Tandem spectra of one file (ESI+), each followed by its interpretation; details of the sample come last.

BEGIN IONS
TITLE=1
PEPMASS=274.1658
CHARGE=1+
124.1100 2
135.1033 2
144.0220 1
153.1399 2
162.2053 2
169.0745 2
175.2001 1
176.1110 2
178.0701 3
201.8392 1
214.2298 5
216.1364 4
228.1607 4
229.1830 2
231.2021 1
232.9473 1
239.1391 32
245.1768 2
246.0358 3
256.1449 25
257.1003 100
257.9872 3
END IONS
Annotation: Ion formula C13H24NO5+; adduct and structure open. This scan alone may not settle the call. Much of the strong signal is not assigned to this ion. Retention 1.7 min.

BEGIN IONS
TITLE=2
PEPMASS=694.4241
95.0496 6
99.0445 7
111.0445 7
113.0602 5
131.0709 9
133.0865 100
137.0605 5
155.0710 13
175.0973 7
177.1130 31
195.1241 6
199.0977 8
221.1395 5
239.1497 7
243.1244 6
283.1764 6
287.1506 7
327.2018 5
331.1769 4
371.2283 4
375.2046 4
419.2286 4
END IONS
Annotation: Low-mass fragments fit 155.0710 C8H11O3+, 133.0865 C6H13O3+, 131.0709 C6H11O3+, 113.0602 C6H9O2+, 111.0445 C6H7O2+, 99.0445 C5H7O2+, 95.0496 C6H7O+. Ranked ion formulas (unconfirmed): C30H64NO16+ 0.26. Retention 2.5 min.

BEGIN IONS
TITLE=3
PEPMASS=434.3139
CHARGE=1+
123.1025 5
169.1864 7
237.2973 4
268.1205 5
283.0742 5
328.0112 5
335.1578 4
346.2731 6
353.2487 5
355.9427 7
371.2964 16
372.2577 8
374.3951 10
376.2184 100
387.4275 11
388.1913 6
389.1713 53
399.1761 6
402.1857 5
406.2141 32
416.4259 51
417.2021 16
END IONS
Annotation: Best ion formula, uncertain: C23H40N5O3+. Another ion of the same compound would help confirm this. Much of the strong signal is not assigned to this ion. Retention 3.9 min.

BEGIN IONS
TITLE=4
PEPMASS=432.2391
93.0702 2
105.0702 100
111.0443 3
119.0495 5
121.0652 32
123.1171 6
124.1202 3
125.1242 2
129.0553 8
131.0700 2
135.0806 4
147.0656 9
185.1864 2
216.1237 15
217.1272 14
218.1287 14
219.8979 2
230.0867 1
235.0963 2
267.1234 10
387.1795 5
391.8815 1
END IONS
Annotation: Best ion formula, uncertain: C24H34NO6+. Retention 3.9 min.
Annotated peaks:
  105.0702 C8H9+
  119.0495 C8H7O+
  121.0652 C8H9O+
  123.1171 C9H15+
  129.0553 C6H9O3+
  147.0656 C6H11O4+
  216.1237 C10H18NO4+
  267.1234 C14H19O5+

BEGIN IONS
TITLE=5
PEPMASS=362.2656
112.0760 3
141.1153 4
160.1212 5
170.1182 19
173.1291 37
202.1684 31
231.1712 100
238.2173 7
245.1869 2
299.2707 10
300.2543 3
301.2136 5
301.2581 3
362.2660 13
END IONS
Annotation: Ranked ion formulas (unconfirmed): C17H36N3O5+ 0.65. Under C17H36N3O5+: peaks explained: 301.2136 C15H29N2O4+, 238.2173 C15H28NO+, 231.1712 C11H23N2O3+, 173.1291 C8H17N2O2+, 170.1182 C9H16NO2+. Retention 4.1 min.

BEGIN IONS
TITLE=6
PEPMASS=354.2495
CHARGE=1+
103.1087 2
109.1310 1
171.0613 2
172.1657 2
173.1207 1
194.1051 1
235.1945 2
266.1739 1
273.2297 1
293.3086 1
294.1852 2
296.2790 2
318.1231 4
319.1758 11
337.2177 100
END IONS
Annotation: Ion formula C16H36NO7+; adduct and structure open. This scan alone may not settle the call. Retention 4.3 min.

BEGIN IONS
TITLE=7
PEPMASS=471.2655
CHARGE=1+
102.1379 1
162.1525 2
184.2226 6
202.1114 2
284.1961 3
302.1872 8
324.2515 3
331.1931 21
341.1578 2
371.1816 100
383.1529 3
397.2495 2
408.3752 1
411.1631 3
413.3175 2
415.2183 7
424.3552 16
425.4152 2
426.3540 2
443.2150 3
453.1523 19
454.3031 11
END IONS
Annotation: Best ion formula, uncertain: C30H35N2O3+. Retention 4.5 min.
Annotated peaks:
  331.1931 C23H25NO+•
  371.1816 C29H23+

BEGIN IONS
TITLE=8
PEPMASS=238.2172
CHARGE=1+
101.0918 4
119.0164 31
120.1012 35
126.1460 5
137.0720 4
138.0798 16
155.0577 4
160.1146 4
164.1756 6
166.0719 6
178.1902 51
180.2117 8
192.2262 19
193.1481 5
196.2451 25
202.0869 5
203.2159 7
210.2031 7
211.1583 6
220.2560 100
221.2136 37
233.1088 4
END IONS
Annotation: Best ion formula, uncertain: C15H28NO+. This scan alone may not settle the call. Much of the strong signal is not assigned to this ion. Retention 4.5 min.

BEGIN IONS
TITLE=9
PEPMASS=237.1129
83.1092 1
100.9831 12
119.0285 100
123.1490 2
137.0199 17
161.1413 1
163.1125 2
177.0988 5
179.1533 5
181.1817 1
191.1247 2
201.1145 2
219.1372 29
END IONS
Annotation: Ion formula C13H17O4+; adduct and structure open. This scan alone may not settle the call. Much of the strong signal is not assigned to this ion. Retention 4.6 min.

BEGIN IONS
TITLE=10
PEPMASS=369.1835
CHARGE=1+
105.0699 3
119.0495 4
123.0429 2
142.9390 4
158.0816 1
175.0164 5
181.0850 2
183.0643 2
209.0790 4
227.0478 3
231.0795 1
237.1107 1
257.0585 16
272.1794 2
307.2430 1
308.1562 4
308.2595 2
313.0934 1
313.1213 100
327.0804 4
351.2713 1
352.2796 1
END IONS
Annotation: Losses from the precursor: C4H8 to 313.1213. Ranked ion formulas (unconfirmed): C24H26NaO2+ 0.09. Retention 4.9 min.

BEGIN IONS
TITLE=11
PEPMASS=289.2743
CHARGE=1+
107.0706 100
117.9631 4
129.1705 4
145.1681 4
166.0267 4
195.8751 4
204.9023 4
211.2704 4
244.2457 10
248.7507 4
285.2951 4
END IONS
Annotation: Best ion formula, uncertain: C17H37O3+. This scan alone may not settle the call. Retention 6.0 min.
Ranked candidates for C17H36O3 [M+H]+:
  0.21 2-(2-tridecoxyethoxy)ethanol, CCCCCCCCCCCCCOCCOCCO
  0.79 not listed
Annotated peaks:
  107.0706 C4H11O3+

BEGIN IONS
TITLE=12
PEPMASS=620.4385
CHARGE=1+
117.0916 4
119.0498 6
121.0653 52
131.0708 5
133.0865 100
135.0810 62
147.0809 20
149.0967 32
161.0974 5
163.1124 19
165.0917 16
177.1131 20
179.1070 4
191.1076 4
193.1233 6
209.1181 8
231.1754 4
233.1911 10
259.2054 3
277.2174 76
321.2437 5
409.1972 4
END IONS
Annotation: Tentatively CCCCCCCCc1ccc(OCCOCCOCCOCCOCCOCCOCCOCCOCCO)cc1 or a related isomer (C32H58O10, [M+NH4]+). Class: Benzene and substituted derivatives. Retention 6.4 min.
Ranked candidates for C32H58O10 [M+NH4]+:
  0.30 Igepal CA, CC(C)(C)CC(C)(C)c1ccc(OCCOCCOCCOCCOCCOCCOCCOCCOCCO)cc1
  0.14 CCCCCCCCc1ccc(OCCOCCOCCOCCOCCOCCOCCOCCOCCO)cc1
  0.56 not listed
Annotated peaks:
  117.0916 C6H13O2+
  119.0498 C8H7O+
  121.0653 C8H9O+
  131.0708 C6H11O3+
  133.0865 C6H13O3+
  135.0810 C9H11O+
  147.0809 C10H11O+
  149.0967 C10H13O+
  161.0974 C11H13O+
  163.1124 C11H15O+
  165.0917 C10H13O2+
  177.1131 C8H17O4+
  191.1076 C12H15O2+
  193.1233 C12H17O2+
  209.1181 C12H17O3+
  233.1911 C16H25O+
  277.2174 C18H29O2+
  321.2437 C20H33O3+

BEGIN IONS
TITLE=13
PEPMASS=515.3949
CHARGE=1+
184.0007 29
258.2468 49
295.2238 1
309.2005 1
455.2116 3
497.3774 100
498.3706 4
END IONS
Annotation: Best ion formula, uncertain: C27H56NaO7+. Another ion of the same compound would help confirm this. Retention 7.3 min.

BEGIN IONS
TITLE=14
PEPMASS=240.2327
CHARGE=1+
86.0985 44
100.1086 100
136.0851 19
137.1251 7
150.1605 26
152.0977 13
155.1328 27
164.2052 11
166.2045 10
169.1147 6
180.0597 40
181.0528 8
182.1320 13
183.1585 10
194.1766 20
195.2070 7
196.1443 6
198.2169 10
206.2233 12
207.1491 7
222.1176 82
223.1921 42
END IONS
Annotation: Best ion formula, uncertain: C15H30NO+. This scan alone may not settle the call. Much of the strong signal is not assigned to this ion. Retention 7.6 min.

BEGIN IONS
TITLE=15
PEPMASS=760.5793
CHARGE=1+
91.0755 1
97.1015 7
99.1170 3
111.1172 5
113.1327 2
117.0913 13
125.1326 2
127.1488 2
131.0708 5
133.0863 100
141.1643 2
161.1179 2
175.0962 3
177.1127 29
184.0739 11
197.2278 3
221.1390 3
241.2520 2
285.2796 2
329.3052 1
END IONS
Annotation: Tentatively CCCCCCCCCCCCCCOCCOCCOCCOCCOCCOCCOCCOCCOCCOCCOCCOCCO or a related isomer (C38H78O13, [M+NH4]+). Class: Organooxygen compounds. Retention 8.2 min.
Ranked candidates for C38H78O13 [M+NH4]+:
  0.58 CCCCCCCCCCCCCCOCCOCCOCCOCCOCCOCCOCCOCCOCCOCCOCCOCCO
  0.42 not listed
Annotated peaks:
  97.1015 C7H13+
  111.1172 C8H15+
  117.0913 C6H13O2+
  131.0708 C6H11O3+
  133.0863 C6H13O3+
  177.1127 C8H17O4+
  184.0739 C9H12O4+•

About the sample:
Species: Homo sapiens
Mass spectrometer: LTQ Orbitrap Velos
Preparation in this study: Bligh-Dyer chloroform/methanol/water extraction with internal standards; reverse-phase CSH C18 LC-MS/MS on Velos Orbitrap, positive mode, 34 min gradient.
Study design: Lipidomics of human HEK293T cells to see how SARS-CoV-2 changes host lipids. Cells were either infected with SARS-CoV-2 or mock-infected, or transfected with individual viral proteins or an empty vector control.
Time: 24 h
Treatment: mock infection
Strain: HEK293T-ACE2
Material: cells
Data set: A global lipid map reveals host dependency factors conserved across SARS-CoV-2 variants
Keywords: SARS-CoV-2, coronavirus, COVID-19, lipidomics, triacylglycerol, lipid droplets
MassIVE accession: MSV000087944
